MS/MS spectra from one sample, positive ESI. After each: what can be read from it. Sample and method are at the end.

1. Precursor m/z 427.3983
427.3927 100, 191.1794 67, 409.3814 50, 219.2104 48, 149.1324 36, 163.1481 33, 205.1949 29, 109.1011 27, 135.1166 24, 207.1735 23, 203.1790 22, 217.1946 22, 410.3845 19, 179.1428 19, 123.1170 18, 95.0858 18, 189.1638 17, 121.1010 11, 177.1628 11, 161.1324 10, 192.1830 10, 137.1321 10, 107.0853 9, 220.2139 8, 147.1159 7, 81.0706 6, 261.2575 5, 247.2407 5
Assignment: C30H51O+; most likely C30H50O as [M+H]+. No structure assigned. A better scan would help confirm this. (p = 0.82). tR 1023 s.

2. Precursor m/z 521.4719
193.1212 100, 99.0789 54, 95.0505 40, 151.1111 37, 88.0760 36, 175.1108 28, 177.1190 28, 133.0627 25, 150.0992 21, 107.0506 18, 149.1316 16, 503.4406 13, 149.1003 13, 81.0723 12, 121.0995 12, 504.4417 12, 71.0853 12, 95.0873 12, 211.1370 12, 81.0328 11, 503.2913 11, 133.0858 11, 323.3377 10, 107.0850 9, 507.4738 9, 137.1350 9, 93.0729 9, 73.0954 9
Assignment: Mass differences fit NH3 to 504.4417. Low-mass fragments fit 95.0873 C7H11+, 88.0760 C4H10NO+, 71.0853 C5H11+. Formula candidates: C32H61N2O3+ (score 0.30, explains 83%). tR 1008 s.

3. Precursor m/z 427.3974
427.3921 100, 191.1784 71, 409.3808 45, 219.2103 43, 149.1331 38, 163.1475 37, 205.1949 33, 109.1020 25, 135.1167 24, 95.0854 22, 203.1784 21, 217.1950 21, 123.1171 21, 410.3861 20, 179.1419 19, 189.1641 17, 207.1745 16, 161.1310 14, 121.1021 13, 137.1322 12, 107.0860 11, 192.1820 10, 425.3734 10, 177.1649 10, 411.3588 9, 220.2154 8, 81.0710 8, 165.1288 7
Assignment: The ion is C30H51O+. A better scan would help confirm this. (p = 0.98). tR 1012 s.

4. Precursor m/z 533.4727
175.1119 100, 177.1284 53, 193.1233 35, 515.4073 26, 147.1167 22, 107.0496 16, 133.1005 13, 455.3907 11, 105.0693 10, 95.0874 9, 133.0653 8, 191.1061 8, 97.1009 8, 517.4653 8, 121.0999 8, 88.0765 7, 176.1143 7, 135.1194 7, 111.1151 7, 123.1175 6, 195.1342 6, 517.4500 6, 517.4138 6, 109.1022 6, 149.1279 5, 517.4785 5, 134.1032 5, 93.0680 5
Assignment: Low-mass fragments fit 111.1151 C8H15+, 109.1022 C8H13+, 97.1009 C7H13+, 95.0874 C7H11+, 88.0765 C4H10NO+. Formula candidates: C30H65N2O3S+ (score 0.22, explains 83%). tR 1008 s.

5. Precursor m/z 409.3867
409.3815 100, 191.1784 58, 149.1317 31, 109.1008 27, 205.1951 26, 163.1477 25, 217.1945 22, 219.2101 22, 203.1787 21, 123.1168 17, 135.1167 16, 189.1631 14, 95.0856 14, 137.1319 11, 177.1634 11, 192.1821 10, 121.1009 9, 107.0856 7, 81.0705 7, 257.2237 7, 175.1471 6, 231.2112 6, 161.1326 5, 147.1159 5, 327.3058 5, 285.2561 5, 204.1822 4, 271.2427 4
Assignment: The ion is C30H49+. A better scan would help confirm this. (p = 0.91). tR 1022 s.

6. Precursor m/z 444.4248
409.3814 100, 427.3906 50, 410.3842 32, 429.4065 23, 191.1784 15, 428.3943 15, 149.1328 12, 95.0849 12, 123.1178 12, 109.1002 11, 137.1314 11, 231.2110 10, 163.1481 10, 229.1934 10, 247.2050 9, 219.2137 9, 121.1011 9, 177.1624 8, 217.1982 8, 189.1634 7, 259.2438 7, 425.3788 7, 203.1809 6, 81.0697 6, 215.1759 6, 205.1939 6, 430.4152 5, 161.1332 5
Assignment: Assigned ions: 427.3906 C30H51O+, 409.3814 C30H49+, 191.1784 C14H23+. C30H54NO+; most likely C30H50O as [M+NH4]+. No structure assigned. Likely class: Prenol lipids. (p = 0.86). tR 1008 s.

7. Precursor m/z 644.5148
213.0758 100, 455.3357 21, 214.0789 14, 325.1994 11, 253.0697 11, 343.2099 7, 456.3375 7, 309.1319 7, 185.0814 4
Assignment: Tentative composition C36H70NO8+. A better scan would help confirm this. (p = 0.72). tR 1019 s.

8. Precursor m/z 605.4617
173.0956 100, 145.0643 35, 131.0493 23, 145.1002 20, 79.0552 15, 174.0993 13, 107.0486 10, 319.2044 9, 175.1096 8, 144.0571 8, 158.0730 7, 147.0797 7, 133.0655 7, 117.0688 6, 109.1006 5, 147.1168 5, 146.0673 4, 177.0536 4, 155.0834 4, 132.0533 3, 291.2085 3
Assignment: Main product ions: 173.0956 C12H13O+, 145.0643 C10H9O+, 131.0493 C9H7O+. Tentative composition C40H61O4+. (p = 0.61). tR 1022 s.

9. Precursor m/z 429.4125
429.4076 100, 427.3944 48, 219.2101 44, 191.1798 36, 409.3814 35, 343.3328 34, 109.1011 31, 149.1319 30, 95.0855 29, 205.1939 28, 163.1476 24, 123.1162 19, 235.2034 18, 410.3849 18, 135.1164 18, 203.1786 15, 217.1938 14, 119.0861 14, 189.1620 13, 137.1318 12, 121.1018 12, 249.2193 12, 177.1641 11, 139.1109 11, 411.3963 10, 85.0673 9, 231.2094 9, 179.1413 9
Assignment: Tentative composition C30H53O+. Another ion of the same compound would help confirm this. (p = 0.77). tR 1011 s.

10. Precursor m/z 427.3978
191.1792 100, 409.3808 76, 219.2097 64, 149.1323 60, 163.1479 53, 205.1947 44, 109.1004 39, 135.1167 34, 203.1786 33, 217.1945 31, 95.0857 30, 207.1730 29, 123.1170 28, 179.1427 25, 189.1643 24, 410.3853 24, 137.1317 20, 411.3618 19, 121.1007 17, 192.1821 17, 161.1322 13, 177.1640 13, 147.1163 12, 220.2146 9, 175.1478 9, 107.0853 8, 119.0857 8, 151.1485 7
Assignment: C30H51O+; most likely C30H50O as [M+H]+. No structure assigned. A better scan would help confirm this. (p = 0.79). tR 1014 s.

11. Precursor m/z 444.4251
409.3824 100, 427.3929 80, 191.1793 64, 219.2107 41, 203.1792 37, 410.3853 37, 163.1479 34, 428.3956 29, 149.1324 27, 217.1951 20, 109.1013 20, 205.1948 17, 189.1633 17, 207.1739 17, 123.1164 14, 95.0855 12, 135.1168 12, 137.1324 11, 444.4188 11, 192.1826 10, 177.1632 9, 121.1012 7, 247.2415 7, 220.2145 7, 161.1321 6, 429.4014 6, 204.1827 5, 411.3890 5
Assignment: Tentative composition C30H54NO+. Another ion of the same compound would help confirm this. (p = 0.83). tR 1012 s.

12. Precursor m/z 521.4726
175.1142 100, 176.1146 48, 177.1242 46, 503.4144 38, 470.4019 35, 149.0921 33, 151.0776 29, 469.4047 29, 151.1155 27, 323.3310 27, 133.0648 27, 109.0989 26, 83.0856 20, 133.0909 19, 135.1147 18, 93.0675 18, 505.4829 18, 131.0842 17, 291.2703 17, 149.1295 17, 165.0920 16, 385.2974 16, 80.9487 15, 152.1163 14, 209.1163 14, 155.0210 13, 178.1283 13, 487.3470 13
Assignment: Low-mass fragments fit 83.0856 C6H11+. tR 1011 s.

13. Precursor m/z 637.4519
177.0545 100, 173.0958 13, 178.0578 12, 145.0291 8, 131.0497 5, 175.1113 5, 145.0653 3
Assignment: Assigned ions: 177.0545 C10H9O3+, 173.0958 C12H13O+, 145.0291 C9H5O2+, 131.0497 C9H7O+. Tentative composition C40H61O6+. (p = 0.71). tR 1017 s.

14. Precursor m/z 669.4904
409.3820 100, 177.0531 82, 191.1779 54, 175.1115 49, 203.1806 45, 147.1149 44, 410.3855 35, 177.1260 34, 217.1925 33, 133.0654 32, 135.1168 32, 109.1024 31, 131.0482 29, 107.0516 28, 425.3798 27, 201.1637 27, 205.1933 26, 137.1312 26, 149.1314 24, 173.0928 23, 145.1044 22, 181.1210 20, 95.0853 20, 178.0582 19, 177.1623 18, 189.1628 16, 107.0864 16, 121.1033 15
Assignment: Low-mass fragments fit 109.1024 C8H13+, 107.0864 C8H11+. tR 1022 s.

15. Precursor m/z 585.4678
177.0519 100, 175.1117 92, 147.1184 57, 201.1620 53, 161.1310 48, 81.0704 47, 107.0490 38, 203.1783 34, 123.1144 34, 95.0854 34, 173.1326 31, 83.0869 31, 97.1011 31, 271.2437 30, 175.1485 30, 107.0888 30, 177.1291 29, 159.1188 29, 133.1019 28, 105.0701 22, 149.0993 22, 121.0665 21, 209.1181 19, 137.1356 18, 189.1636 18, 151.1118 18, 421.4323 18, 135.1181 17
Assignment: Low-mass fragments fit 135.1181 C10H15+, 97.1011 C7H13+, 83.0869 C6H11+. tR 1019 s.

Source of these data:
Organism or sample type: Euphorbia hyssopifolia
MS platform: Maxis II q-TOF
Preparation in this study: Plant extracts analysed on a Maxis II q-TOF with MS2 acquisition; solvent blanks and pooled QC injections interspersed.
Material: stem
Study: Various plant parts
